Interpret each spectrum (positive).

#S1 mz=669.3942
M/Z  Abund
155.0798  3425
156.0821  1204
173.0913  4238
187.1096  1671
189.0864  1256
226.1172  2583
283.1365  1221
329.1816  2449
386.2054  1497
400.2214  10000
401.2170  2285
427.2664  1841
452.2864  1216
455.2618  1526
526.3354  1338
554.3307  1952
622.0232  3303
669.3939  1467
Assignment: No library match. No confident formula. Fragments with one fitting formula: 173.0913 C7H13N2O3+. RT 3.4 min.

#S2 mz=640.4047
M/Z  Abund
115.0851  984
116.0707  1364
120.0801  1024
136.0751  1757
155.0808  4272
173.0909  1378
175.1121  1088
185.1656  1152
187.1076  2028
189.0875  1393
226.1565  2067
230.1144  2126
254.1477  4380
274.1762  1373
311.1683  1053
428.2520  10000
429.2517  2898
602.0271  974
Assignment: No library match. No confident formula. Fragments with one fitting formula: 173.0909 C7H13N2O3+, 120.0801 C8H10N+, 116.0707 C5H10NO2+. RT 3.5 min.

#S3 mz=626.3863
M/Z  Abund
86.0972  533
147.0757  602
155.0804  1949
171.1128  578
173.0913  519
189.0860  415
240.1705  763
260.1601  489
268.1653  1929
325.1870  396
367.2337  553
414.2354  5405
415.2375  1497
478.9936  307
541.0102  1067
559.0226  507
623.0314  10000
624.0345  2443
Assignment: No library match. No confident formula. Fragments with one fitting formula: 173.0913 C7H13N2O3+, 147.0757 C5H11N2O3+. RT 3.4 min.

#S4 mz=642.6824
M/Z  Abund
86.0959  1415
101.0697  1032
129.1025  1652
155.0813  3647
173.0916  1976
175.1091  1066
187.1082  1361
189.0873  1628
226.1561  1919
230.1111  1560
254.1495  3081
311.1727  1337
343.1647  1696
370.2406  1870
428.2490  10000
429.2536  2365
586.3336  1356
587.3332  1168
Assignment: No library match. No confident formula. Fragments with one fitting formula: 173.0916 C7H13N2O3+, 129.1025 C6H13N2O+, 86.0959 C5H12N+. RT 3.4 min.

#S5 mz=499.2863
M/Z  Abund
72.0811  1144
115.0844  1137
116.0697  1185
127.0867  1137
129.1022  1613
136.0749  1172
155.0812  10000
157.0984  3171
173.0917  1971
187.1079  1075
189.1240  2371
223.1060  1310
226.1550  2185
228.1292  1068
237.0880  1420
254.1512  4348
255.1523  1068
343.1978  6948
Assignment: Tentative composition C22H39N6O7+. A better scan would help confirm this. RT 2.8 min.

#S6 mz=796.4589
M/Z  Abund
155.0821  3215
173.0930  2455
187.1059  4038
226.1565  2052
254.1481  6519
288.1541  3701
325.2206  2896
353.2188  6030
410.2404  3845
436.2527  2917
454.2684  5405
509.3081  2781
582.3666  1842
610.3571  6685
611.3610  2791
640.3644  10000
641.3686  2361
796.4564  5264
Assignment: Tentative composition C36H62N9O11+. RT 3.2 min.

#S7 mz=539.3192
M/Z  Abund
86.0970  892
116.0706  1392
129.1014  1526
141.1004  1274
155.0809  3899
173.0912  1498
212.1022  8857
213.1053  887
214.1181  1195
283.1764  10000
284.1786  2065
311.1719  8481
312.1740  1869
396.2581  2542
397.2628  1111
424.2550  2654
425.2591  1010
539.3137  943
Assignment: Fragment formulas: 283.1764 C13H23N4O3+, 212.1022 C9H14N3O3+, 155.0809 C7H11N2O2+. Tentative composition C25H43N6O7+. RT 3.2 min.

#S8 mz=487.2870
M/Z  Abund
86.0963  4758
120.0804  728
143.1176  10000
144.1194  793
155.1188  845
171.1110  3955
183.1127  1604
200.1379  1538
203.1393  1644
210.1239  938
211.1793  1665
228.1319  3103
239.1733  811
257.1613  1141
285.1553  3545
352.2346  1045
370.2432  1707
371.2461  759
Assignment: Fragment formulas: 370.2432 C17H32N5O4+, 285.1553 C12H21N4O4+, 143.1176 C7H15N2O+, 86.0963 C5H12N+. Likely formula C21H38N6O7 ([M+H]+, ion C21H39N6O7+). Likely class: Polypeptides. RT 3.0 min.

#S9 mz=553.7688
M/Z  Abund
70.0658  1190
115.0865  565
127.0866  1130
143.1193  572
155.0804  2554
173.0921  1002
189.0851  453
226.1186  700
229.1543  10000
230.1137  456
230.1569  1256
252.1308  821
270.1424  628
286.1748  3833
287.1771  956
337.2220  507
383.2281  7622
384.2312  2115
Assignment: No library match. No confident formula. Fragments with one fitting formula: 127.0866 C6H11N2O+, 115.0865 C5H11N2O+, 70.0658 C4H8N+. RT 3.2 min.

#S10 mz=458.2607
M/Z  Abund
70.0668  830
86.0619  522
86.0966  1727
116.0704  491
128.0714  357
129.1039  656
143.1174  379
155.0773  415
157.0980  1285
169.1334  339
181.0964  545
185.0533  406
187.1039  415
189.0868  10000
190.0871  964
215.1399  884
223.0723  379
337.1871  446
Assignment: Fragment formulas: 189.0868 C7H13N2O4+, 86.0966 C5H12N+. Likely formula C20H35N5O7 ([M+H]+, ion C20H36N5O7+). RT 2.6 min.

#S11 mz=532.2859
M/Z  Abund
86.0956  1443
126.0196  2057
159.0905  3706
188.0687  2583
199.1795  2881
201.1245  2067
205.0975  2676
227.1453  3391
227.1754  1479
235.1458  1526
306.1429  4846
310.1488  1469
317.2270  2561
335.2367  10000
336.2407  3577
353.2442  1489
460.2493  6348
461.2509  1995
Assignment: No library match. No confident formula. Fragments with one fitting formula: 159.0905 C10H11N2+, 86.0956 C5H12N+. Often a marker: 159.0905 (tryptophan immonium); isomers are possible. RT 3.7 min.

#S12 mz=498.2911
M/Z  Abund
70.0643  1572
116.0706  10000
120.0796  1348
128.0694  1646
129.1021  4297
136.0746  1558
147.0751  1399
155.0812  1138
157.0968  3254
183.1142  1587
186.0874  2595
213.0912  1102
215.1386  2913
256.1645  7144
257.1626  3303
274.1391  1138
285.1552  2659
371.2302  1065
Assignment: Tentative composition C23H40N5O7+. Likely class: Carboxylic acids and derivatives. A better scan would help confirm this. RT 2.9 min.

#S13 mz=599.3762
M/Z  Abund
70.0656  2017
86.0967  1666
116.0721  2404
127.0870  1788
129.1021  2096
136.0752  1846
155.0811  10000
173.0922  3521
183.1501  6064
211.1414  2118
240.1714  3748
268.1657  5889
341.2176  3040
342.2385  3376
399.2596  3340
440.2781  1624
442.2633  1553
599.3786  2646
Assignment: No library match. No confident formula. Fragments with one fitting formula: 129.1021 C6H13N2O+, 127.0870 C6H11N2O+, 86.0967 C5H12N+, 70.0656 C4H8N+. Often a marker: 86.0967 (leucine or isoleucine immonium), 70.0656 (proline immonium); isomers are possible. RT 3.5 min.

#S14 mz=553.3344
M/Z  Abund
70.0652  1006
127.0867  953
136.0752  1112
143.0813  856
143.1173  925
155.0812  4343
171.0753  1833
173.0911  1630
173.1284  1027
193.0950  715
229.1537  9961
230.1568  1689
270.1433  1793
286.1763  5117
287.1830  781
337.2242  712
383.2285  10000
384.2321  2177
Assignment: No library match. No confident formula. Fragments with one fitting formula: 173.0911 C7H13N2O3+, 171.0753 C7H11N2O3+, 127.0867 C6H11N2O+, 70.0652 C4H8N+. RT 3.3 min.

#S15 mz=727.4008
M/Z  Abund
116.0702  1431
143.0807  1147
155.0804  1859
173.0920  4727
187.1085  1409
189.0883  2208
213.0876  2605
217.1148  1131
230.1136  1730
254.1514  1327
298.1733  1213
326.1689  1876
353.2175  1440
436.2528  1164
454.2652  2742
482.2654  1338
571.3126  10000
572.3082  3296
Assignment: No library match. No confident formula. Fragments with one fitting formula: 143.0807 C6H11N2O2+, 116.0702 C5H10NO2+. RT 3.3 min.

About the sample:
Organism or sample type: Acinonyx jubatus
Acquired on: maXis
Study design: Fecal metabolomics of captive cheetahs, some with cheetah liver necrosis syndrome, during a diet change, plus diet and environmental samples.
Run details: material: feces; health: healthy; treatment: pre-transition diet
Data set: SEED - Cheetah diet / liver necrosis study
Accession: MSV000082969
